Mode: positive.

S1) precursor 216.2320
96.040:5 97.101:28[C7H13+] 98.104:4 105.069:42 106.006:5 107.046:5 117.054:4 139.081:5 147.079:4 158.097:6 178.080:7 191.083:6 194.880:4 198.222:100[C13H28N+] 199.223:14 202.077:6 207.080:8 213.157:4
Annotation: Tentative composition C13H30NO+. Estimated probability 0.60. Retention 486 s.

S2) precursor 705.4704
102.066:27[C3H8N3O+] 117.090:12[C6H13O2+] 124.080:22 130.064:21[C9H8N+] 132.065:23[C5H10NO3+] 133.085:44 144.078:11[C10H10N+] 146.093:16 159.092:100[C10H11N2+] 160.095:12 170.060:11 177.112:18 202.086:12[C12H12NO2+] 225.102:11 273.125:9 301.118:39 318.145:29 333.144:17 358.216:13 360.171:31 388.166:39 389.168:12
Annotation: Ion C37H65N6O5S+, likely [M+H]+ of C37H64N6O5S; structure open. A better scan would help confirm this. Estimated probability 0.77. Retention 488 s.

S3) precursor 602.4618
100.111:100[C6H14N+] 101.114:6 102.066:18[C3H8N3O+] 124.080:18 128.106:5[C7H14NO+] 133.085:26 144.076:4[C5H10N3O2+] 146.093:9 155.099:4 156.101:6[C8H14NO2+] 177.112:9 199.180:16[C11H23N2O+] 224.165:14[C13H22NO2+] 227.175:20 354.275:99 355.278:20 481.374:22 482.377:7
Annotation: Ion C34H60N5O4+, likely [M+H]+ of C34H59N5O4; structure open. Estimated probability 0.98. Retention 495 s.
Chance of each structure for C34H59N5O4 [M+H]+: 0.15 CC(C)CC(N)C(=O)NC(CC(C)C)C(=O)N(C)C(CC(C)C)C(=O)N(C)C(CC(C)C)C(=O)NCCc1ccccc1 | 0.85 something else

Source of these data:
Species: Photorhabdus or Xenorhabdus
MS platform: impact
Preparation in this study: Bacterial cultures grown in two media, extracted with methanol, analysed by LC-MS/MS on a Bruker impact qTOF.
Sample metadata: extract: methanol; method: Bruker impact qTOF LC-MS/MS; material: bacterial culture extract
Study: PhotoXeno Thai screen
